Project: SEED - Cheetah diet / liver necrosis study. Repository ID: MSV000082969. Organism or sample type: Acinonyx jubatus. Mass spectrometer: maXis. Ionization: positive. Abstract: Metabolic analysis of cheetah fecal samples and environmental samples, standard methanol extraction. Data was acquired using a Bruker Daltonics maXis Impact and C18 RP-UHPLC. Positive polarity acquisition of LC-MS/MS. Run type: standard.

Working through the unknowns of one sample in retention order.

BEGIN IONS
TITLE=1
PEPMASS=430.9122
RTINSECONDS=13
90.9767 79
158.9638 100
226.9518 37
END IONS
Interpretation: Likely inorganic or metal-containing ion.

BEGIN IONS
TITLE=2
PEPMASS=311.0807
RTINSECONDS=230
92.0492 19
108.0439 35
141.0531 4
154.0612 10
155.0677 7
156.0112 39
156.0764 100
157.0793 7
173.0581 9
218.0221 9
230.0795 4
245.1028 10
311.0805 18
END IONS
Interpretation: [M+H]+ of C12H14N4O4S, probably Sulfadimethoxine, COc1cc(NS(=O)(=O)c2ccc(N)cc2)nc(OC)n1.
Structure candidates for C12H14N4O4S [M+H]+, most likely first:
- 79% Sulfadimethoxine, COc1cc(NS(=O)(=O)c2ccc(N)cc2)nc(OC)n1
- 9% sulphamoprine, COc1cc(OC)nc(NS(=O)(=O)c2ccc(N)cc2)n1
- 5% Sulfadoxine, COc1ncnc(NS(=O)(=O)c2ccc(N)cc2)c1OC
- 7% other
Assigned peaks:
- 92.0492: C6H6N+ (*c1ccc(N)cc1)
- 108.0439: C6H6NO+
- 154.0612: C6H8N3O2+ (*Nc1cc(OC)nc(OC)n1)
- 156.0112: C6H6NO2S+ (*S(=O)(=O)c1ccc(N)cc1)
- 156.0764: C6H10N3O2+ (*Nc1cc(OC)nc(OC)n1)
- 218.0221: C6H8N3O4S+ (*S(=O)(=O)Nc1cc(OC)nc(OC)n1)
- 245.1028: C12H13N4O2+ (loss of H2O2S)
- 311.0805: precursor

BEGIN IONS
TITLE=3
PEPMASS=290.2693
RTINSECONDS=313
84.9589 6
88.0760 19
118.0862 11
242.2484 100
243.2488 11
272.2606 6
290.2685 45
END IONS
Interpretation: Tentative composition C16H36NO3+.
Structure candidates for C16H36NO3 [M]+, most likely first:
- 43% dodecyl-hydroxy-bis(2-hydroxyethyl)azanium, CCCCCCCCCCCC[N+](O)(CCO)CCO
- 57% other
Assigned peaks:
- 88.0760: C4H10NO+
- 118.0862: C5H12NO2+
- 242.2484: C15H32NO+ (loss of CH4O2)
- 290.2685: precursor

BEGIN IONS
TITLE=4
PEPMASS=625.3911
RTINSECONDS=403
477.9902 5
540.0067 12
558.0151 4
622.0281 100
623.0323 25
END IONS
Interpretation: Tentative composition C34H57O10+. The call may need more than this one scan. Some main peaks are unassigned, so the spectrum may be mixed.

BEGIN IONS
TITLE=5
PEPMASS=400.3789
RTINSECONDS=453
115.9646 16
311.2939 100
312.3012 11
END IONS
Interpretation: Tentative composition C24H50NO3+.
Structure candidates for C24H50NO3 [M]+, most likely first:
- 42% 2-hydroxyethyl-dimethyl-(2-octadecanoyloxyethyl)azanium, CCCCCCCCCCCCCCCCCC(=O)OCC[N+](C)(C)CCO
- 58% other
Assigned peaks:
- 311.2939: C20H39O2+ (loss of C4H11NO)

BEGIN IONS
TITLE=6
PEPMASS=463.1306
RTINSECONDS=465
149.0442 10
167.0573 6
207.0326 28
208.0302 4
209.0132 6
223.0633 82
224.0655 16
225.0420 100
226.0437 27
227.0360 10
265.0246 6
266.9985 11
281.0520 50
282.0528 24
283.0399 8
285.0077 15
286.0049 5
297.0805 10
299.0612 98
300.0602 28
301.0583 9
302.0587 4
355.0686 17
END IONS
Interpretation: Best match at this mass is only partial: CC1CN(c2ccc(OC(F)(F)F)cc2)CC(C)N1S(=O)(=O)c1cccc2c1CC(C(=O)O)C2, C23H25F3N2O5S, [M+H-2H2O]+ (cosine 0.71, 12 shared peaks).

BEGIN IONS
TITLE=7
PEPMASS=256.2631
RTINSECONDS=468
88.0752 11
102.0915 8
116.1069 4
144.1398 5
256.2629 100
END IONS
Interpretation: Tentatively Palmitamide, CCCCCCCCCCCCCCCC(N)=O or a related isomer (C16H33NO, [M+H]+). Class: Fatty Acyls.
Structure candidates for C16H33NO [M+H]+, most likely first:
- 26% Palmitamide, CCCCCCCCCCCCCCCC(N)=O
- 4% N-ethyltetradecanamide, CCCCCCCCCCCCCC(=O)NCC
- 70% other
Assigned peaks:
- 88.0752: C4H10NO+
- 102.0915: C5H12NO+
- 116.1069: C6H14NO+
- 256.2629: precursor

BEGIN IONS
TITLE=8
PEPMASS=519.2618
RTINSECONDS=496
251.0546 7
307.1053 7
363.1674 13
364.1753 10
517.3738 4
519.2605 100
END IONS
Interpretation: Tentative composition C32H36N2NaO3+. This ion alone may not settle the call.
Assigned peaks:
- 251.0546: C13H10NNaO3+•
- 307.1053: C16H16N2NaO3+
- 363.1674: C20H24N2NaO3+
- 364.1753: C20H25N2NaO3+•
- 519.2605: precursor

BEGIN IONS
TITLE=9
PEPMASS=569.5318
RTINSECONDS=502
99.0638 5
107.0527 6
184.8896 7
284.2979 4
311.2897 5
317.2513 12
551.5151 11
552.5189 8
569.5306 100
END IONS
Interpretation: Likely inorganic or metal-containing ion.

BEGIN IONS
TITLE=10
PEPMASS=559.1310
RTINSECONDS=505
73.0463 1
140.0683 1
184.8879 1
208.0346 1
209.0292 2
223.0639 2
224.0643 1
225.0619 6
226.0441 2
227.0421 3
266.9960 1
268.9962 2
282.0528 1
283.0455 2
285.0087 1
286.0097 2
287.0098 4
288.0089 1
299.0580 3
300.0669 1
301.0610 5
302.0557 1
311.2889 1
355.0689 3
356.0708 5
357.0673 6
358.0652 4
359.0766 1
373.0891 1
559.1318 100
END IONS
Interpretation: Likely siloxane background ion. A better scan would help confirm this.

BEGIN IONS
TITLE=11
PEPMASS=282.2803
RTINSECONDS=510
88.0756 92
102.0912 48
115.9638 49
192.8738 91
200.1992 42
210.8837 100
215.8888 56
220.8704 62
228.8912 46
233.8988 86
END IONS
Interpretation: Tentative composition C18H36NO+. A better scan would help confirm this. Some main peaks are unassigned, so the spectrum may be mixed.

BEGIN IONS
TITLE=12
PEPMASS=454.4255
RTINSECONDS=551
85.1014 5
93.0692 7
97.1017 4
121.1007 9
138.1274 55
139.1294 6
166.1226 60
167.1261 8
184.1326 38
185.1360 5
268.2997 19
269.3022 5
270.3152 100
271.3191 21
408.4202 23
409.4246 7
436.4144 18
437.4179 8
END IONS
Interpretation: Tentatively 10-(octadecylamino)-10-oxodecanoic acid, CCCCCCCCCCCCCCCCCCNC(=O)CCCCCCCCC(=O)O or a related isomer (C28H55NO3, [M+H]+).
Structure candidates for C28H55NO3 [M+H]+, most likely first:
- 69% 10-(octadecylamino)-10-oxodecanoic acid, CCCCCCCCCCCCCCCCCCNC(=O)CCCCCCCCC(=O)O
- 31% other
Assigned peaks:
- 85.1014: C6H13+
- 93.0692: C7H9+
- 97.1017: C7H13+
- 121.1007: C9H13+
- 138.1274: C9H16N+
- 166.1226: C10H16NO+
- 184.1326: C10H18NO2+
- 268.2997: C18H38N+
- 270.3152: C18H40N+
- 408.4202: C27H54NO+ (loss of CH2O2)
- 436.4144: C28H54NO2+ (loss of H2O)

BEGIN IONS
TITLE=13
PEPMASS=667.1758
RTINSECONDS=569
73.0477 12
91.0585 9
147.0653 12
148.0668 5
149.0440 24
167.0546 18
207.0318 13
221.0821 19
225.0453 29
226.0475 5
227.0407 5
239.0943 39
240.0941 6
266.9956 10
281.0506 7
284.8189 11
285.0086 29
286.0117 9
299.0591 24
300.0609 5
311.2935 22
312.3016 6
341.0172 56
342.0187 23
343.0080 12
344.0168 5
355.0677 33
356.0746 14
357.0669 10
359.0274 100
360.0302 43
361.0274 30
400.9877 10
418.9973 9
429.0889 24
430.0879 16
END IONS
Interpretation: Likely siloxane background ion.

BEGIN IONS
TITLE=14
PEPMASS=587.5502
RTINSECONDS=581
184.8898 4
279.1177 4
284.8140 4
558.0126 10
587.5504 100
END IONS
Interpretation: The ion is C36H72N2NaO2+. This ion alone may not settle the call.

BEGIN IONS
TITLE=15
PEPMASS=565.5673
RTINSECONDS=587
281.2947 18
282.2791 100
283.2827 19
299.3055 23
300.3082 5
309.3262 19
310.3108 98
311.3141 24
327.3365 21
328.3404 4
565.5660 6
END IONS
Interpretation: Likely N-[2-(hexadecanoylamino)ethyl]octadecanamide, CCCCCCCCCCCCCCCCCC(=O)NCCNC(=O)CCCCCCCCCCCCCCC or a close isomer (C36H72N2O2, [M+H]+). Class: Fatty Acyls.
Structure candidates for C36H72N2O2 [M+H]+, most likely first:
- 73% N-[2-(hexadecanoylamino)ethyl]octadecanamide, CCCCCCCCCCCCCCCCCC(=O)NCCNC(=O)CCCCCCCCCCCCCCC
- 27% other
Assigned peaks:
- 281.2947: C18H37N2+
- 282.2791: C18H36NO+
- 299.3055: C18H39N2O+
- 309.3262: C20H41N2+
- 310.3108: C20H40NO+
- 327.3365: C20H43N2O+
- 565.5660: precursor
